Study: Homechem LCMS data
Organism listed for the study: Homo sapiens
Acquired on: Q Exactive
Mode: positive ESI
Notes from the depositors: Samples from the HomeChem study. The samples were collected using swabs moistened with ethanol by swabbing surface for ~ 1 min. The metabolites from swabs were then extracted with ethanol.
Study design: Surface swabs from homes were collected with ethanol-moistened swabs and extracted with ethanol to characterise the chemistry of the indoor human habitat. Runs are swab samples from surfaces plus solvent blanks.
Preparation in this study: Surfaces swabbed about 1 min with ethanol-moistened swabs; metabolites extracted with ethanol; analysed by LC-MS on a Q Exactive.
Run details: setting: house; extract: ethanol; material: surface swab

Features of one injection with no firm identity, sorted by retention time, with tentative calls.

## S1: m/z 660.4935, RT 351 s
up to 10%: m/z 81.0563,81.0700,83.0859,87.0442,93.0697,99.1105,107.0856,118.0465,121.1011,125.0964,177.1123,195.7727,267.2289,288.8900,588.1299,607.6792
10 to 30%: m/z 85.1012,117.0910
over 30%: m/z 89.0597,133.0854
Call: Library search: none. Formula: undetermined. Small ions: 133.0854 C6H13O3+, 125.0964 C8H13O+, 121.1011 C9H13+, 117.0910 C6H13O2+, 107.0856 C8H11+, 93.0697 C7H9+, 89.0597 C4H9O2+, 87.0442 C4H7O2+, 85.1012 C6H13+. Commonly read as 133.0854 (polyethylene glycol unit), 89.0597 (polyethylene glycol unit), though other structures fit.

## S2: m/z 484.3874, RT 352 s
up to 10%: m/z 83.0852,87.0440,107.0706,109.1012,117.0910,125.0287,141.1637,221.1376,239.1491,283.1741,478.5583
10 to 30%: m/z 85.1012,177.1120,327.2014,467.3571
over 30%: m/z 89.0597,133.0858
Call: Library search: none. Candidate ion formulas, none certain: C23H55N3O5P+ (69% of fragment height). Small ions: 133.0858 C6H13O3+, 89.0597 C4H9O2+, 87.0440 C4H7O2+, 85.1012 C6H13+. Commonly read as 133.0858 (polyethylene glycol unit), 89.0597 (polyethylene glycol unit), though other structures fit.

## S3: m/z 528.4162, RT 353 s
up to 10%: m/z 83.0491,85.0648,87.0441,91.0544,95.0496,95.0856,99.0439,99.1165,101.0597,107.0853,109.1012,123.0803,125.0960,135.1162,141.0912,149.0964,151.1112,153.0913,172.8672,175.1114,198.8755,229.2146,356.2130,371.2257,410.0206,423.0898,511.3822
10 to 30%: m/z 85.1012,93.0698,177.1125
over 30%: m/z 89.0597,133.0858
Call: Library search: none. Formula: undetermined. Small ions: 133.0858 C6H13O3+, 107.0853 C8H11+, 99.0439 C5H7O2+, 93.0698 C7H9+, 91.0544 C7H7+, 89.0597 C4H9O2+, 87.0441 C4H7O2+, 85.1012 C6H13+. Commonly read as 133.0858 (polyethylene glycol unit), 89.0597 (polyethylene glycol unit), though other structures fit.

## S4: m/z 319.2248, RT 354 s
up to 10%: m/z 79.0542 [C6H7+],98.0622,99.0442 [C5H7O2+],119.0851 [C9H11+],121.0652 [C8H9O+],121.1013 [C9H13+],145.1009 [C11H13+],151.1115 [C10H15O+],157.1005 [C12H13+],163.0737 [C8H12NaO2+],165.2000,175.1130,177.1268 [C12H17O+],189.1263,232.1158,261.1863,273.1846
10 to 30%: m/z 81.0699 [C6H9+],89.0597,93.0698 [C7H9+],95.0857 [C7H11+],105.0696 [C8H9+],107.0854 [C8H11+],109.1011 [C8H13+],133.1009 [C10H13+],135.0801 [C9H11O+],149.0963 [C10H13O+],159.1159 [C12H15+],165.1273 [C11H17O+],255.1266,301.2147 [C18H30NaO2+ (loss of H2O)]
over 30%: m/z 319.2239 [precursor]
Call: Ion formula probably C18H32NaO3+. Another ion of the same compound would help confirm this.

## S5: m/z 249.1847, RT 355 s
up to 10%: m/z 91.0539,93.0697,95.0855,105.0697,107.0856,109.0650,133.1008,135.0800,163.1117,175.1116,185.0479,189.1278,203.0585,231.1376
10 to 30%: m/z 137.0595 [C8H9O2+]
over 30%: m/z 193.1221 [C12H17O2+ from *c1cc(C(C)=O)cc(C(C)(C)C)c1O],249.1845 [precursor]
Call: [M+H]+ of C16H24O2, probably 3',5'-Bis(tert-butyl)-4'-hydroxyacetophenone, CC(=O)c1cc(C(C)(C)C)c(O)c(C(C)(C)C)c1.
Chance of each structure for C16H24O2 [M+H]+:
3',5'-Bis(tert-butyl)-4'-hydroxyacetophenone, CC(=O)c1cc(C(C)(C)C)c(O)c(C(C)(C)C)c1: 82%
1-(3,5-dibutyl-4-hydroxyphenyl)ethanone, CCCCc1cc(C(C)=O)cc(CCCC)c1O: 4%
other: 14%

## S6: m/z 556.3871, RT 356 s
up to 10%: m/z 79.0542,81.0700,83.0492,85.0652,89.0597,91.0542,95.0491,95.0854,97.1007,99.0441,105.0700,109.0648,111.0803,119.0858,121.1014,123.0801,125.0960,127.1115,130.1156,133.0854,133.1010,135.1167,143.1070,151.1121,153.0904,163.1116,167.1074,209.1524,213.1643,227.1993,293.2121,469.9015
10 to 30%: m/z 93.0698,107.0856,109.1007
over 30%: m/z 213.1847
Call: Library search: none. Formula: undetermined. Small ions: 143.1070 C8H15O2+, 133.1010 C10H13+, 127.1115 C8H15O+, 125.0960 C8H13O+, 121.1014 C9H13+, 119.0858 C9H11+, 111.0803 C7H11O+, 109.1007 C8H13+, 107.0856 C8H11+, 95.0854 C7H11+, 93.0698 C7H9+, 91.0542 C7H7+, 89.0597 C4H9O2+, 81.0700 C6H9+.

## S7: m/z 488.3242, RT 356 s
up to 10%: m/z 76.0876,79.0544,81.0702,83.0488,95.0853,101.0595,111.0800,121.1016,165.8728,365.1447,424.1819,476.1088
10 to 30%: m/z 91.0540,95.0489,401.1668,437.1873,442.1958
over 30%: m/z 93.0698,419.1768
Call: Composition C22H50NO8S+; not identified further. A better scan would help confirm this. Much of the strong signal is not assigned to this ion.

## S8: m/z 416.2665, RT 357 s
up to 10%: m/z 79.0498,93.0699,97.1011,107.0700 [C4H11O3+],107.0848,113.1327,119.0852,234.0063,257.2464,327.2854
10 to 30%: m/z 85.1012 [C6H13+],133.0857 [C6H13O3+]
over 30%: m/z 89.0597 [C4H9O2+],151.0964 [C6H15O4+],319.2843 [C18H39O4+ (loss of H3NO3S)]
Call: [M+NH4]+ of C18H38O7S; a weak lead is 2-[2-(2-dodecoxyethoxy)ethoxy]ethyl hydrogen sulfate, CCCCCCCCCCCCOCCOCCOCCOS(=O)(=O)O or something close to it. Class: Organic sulfuric acids and derivatives.
Chance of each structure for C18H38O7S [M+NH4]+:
2-[2-(2-dodecoxyethoxy)ethoxy]ethyl hydrogen sulfate, CCCCCCCCCCCCOCCOCCOCCOS(=O)(=O)O: 70%
other: 30%
